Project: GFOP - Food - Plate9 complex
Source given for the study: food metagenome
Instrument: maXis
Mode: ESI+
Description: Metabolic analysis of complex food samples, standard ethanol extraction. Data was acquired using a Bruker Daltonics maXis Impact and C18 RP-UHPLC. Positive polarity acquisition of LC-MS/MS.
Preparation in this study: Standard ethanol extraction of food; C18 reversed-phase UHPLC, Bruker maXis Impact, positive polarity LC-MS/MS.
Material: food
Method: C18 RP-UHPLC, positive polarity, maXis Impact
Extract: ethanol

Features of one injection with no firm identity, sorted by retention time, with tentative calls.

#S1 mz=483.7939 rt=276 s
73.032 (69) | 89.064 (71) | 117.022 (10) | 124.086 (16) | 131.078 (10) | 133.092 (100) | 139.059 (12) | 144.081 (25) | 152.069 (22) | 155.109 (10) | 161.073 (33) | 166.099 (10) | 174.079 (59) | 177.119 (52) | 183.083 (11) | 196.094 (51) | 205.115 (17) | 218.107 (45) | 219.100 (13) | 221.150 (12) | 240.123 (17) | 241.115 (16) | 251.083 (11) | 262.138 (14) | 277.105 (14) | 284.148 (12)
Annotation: Fragments with one fitting formula: 155.109 C9H15O2+, 144.081 C10H10N+. No confident formula. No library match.

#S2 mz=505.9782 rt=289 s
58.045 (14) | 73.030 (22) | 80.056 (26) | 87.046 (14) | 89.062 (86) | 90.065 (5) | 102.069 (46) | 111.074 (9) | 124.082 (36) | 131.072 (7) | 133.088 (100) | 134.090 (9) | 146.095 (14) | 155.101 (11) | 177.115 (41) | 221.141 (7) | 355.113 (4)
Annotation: Fragments with one fitting formula: 133.088 C6H13O3+, 131.072 C6H11O3+, 87.046 C4H7O2+. Often a marker: 133.088 (polyethylene glycol unit); isomers are possible. No confident formula. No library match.

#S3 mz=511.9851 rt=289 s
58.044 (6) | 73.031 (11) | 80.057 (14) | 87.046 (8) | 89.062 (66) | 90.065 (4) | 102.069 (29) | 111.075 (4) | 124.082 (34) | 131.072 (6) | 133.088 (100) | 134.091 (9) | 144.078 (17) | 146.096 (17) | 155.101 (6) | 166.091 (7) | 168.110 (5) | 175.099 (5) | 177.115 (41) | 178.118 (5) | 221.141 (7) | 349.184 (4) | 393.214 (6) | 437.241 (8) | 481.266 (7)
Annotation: Fragments with one fitting formula: 133.088 C6H13O3+, 131.072 C6H11O3+. Often a marker: 133.088 (polyethylene glycol unit); isomers are possible. No confident formula. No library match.

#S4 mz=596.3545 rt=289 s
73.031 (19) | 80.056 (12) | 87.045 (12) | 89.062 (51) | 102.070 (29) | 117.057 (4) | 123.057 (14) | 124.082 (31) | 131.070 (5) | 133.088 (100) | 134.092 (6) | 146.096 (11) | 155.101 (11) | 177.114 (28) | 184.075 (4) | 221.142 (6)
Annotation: Fragments with one fitting formula: 133.088 C6H13O3+, 87.045 C4H7O2+. Often a marker: 133.088 (polyethylene glycol unit); isomers are possible. No confident formula. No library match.

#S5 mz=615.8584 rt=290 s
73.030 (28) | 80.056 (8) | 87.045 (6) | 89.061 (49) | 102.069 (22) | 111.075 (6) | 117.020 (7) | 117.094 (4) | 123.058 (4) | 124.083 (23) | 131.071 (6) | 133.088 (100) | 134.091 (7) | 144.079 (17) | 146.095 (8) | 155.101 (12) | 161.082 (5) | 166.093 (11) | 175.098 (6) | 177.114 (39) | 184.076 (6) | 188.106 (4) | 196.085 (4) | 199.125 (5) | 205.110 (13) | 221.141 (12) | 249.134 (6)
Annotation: Fragments with one fitting formula: 117.020 C4H5O4+, 89.061 C4H9O2+, 87.045 C4H7O2+. Often a marker: 89.061 (polyethylene glycol unit); isomers are possible. No confident formula. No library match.

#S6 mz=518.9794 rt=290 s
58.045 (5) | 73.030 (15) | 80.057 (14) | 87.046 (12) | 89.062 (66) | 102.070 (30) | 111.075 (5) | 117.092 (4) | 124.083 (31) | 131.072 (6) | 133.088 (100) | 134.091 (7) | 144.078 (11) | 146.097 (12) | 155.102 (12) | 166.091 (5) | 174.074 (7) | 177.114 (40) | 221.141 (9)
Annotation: Fragments with one fitting formula: 133.088 C6H13O3+, 131.072 C6H11O3+. Often a marker: 133.088 (polyethylene glycol unit); isomers are possible. No confident formula. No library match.

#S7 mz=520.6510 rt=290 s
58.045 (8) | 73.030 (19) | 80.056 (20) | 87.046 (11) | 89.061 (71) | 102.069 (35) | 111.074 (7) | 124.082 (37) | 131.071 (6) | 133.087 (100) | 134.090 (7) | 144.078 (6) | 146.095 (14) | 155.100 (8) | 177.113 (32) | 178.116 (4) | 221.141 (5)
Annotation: Fragments with one fitting formula: 133.087 C6H13O3+, 89.061 C4H9O2+, 87.046 C4H7O2+. Often a marker: 133.087 (polyethylene glycol unit), 89.061 (polyethylene glycol unit); isomers are possible. No confident formula. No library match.

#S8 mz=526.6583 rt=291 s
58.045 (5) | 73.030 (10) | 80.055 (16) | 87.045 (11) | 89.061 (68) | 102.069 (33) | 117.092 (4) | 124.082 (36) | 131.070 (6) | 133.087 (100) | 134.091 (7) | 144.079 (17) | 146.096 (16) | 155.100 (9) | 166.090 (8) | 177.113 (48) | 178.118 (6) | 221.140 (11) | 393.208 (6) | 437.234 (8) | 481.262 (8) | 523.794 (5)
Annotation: Fragments with one fitting formula: 89.061 C4H9O2+, 87.045 C4H7O2+. Often a marker: 89.061 (polyethylene glycol unit); isomers are possible. No confident formula. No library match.

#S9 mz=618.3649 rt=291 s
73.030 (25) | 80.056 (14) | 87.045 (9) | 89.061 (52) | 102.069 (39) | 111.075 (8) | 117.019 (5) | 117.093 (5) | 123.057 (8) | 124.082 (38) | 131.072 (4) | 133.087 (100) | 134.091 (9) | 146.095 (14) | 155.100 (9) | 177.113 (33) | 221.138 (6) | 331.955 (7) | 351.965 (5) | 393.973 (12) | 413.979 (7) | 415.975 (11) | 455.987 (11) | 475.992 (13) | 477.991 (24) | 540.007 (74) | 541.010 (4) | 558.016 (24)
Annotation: Fragments with one fitting formula: 123.057 C6H7N2O+, 89.061 C4H9O2+, 87.045 C4H7O2+, 73.030 C3H5O2+. Often a marker: 89.061 (polyethylene glycol unit); isomers are possible. No confident formula. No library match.

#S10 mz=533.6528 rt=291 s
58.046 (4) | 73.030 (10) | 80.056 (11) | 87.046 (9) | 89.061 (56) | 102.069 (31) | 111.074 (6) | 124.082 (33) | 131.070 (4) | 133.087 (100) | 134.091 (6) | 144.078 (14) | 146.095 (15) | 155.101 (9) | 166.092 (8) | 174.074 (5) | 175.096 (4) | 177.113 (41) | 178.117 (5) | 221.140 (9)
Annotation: Fragments with one fitting formula: 89.061 C4H9O2+, 73.030 C3H5O2+. Often a marker: 89.061 (polyethylene glycol unit); isomers are possible. No confident formula. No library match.

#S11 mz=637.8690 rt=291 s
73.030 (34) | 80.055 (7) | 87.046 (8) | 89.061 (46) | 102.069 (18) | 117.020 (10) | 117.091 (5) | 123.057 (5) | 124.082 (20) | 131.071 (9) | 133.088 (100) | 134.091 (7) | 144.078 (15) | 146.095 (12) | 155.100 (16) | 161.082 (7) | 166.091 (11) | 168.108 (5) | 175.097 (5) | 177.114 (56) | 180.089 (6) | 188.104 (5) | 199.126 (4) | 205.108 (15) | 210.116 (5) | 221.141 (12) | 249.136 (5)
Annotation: Fragments with one fitting formula: 144.078 C5H10N3O2+, 133.088 C6H13O3+, 117.020 C4H5O4+, 89.061 C4H9O2+, 87.046 C4H7O2+. Often a marker: 133.088 (polyethylene glycol unit), 89.061 (polyethylene glycol unit); isomers are possible. No confident formula. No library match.

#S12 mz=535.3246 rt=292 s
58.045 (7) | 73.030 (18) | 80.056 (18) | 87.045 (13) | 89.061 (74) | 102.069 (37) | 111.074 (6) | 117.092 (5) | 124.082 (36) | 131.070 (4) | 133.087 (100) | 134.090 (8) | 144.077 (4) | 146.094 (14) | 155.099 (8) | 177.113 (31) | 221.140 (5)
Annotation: Fragments with one fitting formula: 89.061 C4H9O2+, 87.045 C4H7O2+, 73.030 C3H5O2+. Often a marker: 89.061 (polyethylene glycol unit); isomers are possible. No confident formula. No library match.

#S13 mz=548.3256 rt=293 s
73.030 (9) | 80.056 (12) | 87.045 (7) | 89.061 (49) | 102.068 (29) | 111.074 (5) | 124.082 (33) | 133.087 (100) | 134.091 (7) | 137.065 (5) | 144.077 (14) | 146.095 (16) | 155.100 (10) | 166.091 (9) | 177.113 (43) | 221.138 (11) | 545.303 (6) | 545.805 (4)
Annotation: Fragments with one fitting formula: 144.077 C5H10N3O2+, 89.061 C4H9O2+, 87.045 C4H7O2+. Often a marker: 89.061 (polyethylene glycol unit); isomers are possible. No confident formula. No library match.

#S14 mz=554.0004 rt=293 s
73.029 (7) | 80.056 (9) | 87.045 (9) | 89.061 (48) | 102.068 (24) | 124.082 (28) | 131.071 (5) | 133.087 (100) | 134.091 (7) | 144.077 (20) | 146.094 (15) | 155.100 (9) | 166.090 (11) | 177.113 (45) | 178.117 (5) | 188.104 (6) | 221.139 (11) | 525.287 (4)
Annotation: Fragments with one fitting formula: 144.077 C5H10N3O2+, 89.061 C4H9O2+, 87.045 C4H7O2+, 73.029 C3H5O2+. Often a marker: 89.061 (polyethylene glycol unit); isomers are possible. No confident formula. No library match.

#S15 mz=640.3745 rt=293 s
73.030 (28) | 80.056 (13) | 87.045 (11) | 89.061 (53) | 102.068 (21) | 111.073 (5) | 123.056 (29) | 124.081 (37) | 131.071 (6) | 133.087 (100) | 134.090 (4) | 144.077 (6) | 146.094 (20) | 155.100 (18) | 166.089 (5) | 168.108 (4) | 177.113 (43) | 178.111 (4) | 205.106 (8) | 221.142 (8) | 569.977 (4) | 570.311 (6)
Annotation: Tentative composition C33H54NO11+. The call may need more than this one scan. Estimated probability 0.56.
Fragment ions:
m/z 73.030 C3H5O2+
m/z 87.045 C4H7O2+
m/z 89.061 C4H9O2+
m/z 131.071 C6H11O3+
m/z 133.087 C6H13O3+
m/z 166.089 C9H12NO2+
m/z 221.142 C10H21O5+
m/z 570.311 C32H44NO8+ (CH10O3 lost)

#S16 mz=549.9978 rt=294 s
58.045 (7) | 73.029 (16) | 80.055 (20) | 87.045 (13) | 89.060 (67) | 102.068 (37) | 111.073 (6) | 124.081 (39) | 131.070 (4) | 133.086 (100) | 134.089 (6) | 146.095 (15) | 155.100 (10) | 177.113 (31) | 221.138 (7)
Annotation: Fragments with one fitting formula: 89.060 C4H9O2+, 87.045 C4H7O2+, 73.029 C3H5O2+. Often a marker: 89.060 (polyethylene glycol unit); isomers are possible. No confident formula. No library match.
